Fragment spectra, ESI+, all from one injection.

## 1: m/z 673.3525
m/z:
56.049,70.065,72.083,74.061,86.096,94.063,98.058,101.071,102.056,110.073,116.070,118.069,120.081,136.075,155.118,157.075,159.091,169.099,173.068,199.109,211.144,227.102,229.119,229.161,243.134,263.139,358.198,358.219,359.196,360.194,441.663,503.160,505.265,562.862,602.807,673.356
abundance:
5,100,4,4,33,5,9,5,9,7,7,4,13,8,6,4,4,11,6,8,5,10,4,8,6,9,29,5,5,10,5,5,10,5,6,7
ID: Small ions: 155.118 C8H15N2O+, 120.081 C8H10N+, 102.056 C4H8NO2+, 101.071 C4H9N2O+, 86.096 C5H12N+, 70.065 C4H8N+. Possible markers: 86.096 (leucine or isoleucine immonium), 70.065 (proline immonium). RT 9.5 min.

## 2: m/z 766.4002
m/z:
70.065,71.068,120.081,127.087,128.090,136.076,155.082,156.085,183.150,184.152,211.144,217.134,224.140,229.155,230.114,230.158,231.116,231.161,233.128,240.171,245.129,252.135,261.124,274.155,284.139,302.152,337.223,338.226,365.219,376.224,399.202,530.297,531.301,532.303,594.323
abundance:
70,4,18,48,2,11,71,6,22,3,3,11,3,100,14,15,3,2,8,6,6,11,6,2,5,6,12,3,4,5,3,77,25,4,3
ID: Small ions: 155.082 C7H11N2O2+, 136.076 C8H10NO+, 127.087 C6H11N2O+, 120.081 C8H10N+, 70.065 C4H8N+. Possible markers: 120.081 (phenylalanine immonium), 70.065 (proline immonium). RT 9.3 min.

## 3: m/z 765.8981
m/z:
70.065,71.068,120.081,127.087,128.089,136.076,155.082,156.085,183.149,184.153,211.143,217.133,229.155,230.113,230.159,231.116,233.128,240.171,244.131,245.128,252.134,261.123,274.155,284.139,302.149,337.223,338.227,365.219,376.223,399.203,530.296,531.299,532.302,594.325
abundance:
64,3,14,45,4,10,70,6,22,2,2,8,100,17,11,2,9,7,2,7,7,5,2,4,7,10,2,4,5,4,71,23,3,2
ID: Small ions: 155.082 C7H11N2O2+, 136.076 C8H10NO+, 127.087 C6H11N2O+, 120.081 C8H10N+. RT 9.3 min.

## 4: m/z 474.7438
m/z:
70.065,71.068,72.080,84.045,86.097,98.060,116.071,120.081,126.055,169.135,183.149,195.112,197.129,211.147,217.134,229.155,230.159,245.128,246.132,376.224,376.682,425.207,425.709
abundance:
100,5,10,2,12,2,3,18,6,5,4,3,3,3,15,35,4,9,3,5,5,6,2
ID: Small ions: 126.055 C6H8NO2+, 120.081 C8H10N+, 86.097 C5H12N+, 72.080 C4H10N+, 70.065 C4H8N+. Possible markers: 120.081 (phenylalanine immonium), 70.065 (proline immonium). RT 9.2 min.

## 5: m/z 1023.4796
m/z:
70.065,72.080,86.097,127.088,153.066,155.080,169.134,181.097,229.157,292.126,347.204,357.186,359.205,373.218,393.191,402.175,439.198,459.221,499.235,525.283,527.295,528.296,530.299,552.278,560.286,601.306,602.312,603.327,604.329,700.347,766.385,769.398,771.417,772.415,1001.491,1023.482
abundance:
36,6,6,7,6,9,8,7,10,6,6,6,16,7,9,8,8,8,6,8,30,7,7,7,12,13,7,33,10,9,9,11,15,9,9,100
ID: Small ions: 169.134 C9H17N2O+. RT 9.4 min.

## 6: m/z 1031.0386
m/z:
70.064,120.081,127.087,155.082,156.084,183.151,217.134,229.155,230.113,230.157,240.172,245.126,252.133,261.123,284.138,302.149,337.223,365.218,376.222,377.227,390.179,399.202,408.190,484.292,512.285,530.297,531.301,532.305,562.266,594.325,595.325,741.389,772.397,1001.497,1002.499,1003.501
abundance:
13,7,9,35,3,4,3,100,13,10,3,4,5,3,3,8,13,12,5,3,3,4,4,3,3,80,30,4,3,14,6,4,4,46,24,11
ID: Small ions: 155.082 C7H11N2O2+, 127.087 C6H11N2O+, 120.081 C8H10N+. RT 9.3 min.

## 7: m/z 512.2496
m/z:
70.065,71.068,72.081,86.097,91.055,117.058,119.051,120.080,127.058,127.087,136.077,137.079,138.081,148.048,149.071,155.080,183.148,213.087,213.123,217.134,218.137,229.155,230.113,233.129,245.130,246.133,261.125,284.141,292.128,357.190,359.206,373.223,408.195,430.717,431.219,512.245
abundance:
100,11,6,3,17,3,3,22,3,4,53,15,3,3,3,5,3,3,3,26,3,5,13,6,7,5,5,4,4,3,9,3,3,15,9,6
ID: Small ions: 120.080 C8H10N+, 91.055 C7H7+, 72.081 C4H10N+. Possible markers: 120.080 (phenylalanine immonium), 91.055 (benzyl or tropylium). RT 9.3 min.

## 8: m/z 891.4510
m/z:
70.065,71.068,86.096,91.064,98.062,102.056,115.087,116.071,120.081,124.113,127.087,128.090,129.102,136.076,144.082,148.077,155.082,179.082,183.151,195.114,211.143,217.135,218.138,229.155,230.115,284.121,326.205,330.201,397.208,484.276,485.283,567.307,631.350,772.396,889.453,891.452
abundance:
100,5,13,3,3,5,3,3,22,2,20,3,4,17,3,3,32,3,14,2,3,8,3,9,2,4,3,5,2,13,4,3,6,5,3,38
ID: Small ions: 155.082 C7H11N2O2+, 136.076 C8H10NO+, 127.087 C6H11N2O+, 120.081 C8H10N+, 86.096 C5H12N+. Possible markers: 136.076 (tyrosine immonium), 120.081 (phenylalanine immonium). RT 9.4 min.

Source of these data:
Organism or sample type: Pseudomonas aeruginosa
MS platform: timsTOF Pro
Sample: medium: LB medium; time: grown to OD600 about 2; strain: isolate MHH17704; method: reversed-phase C18 LC-MS, ESI positive, timsTOF Pro; extract: methanol; material: bacterial cell pellet
Dataset: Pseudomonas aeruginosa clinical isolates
Keywords: Pseudomonas aeruginosa
Repository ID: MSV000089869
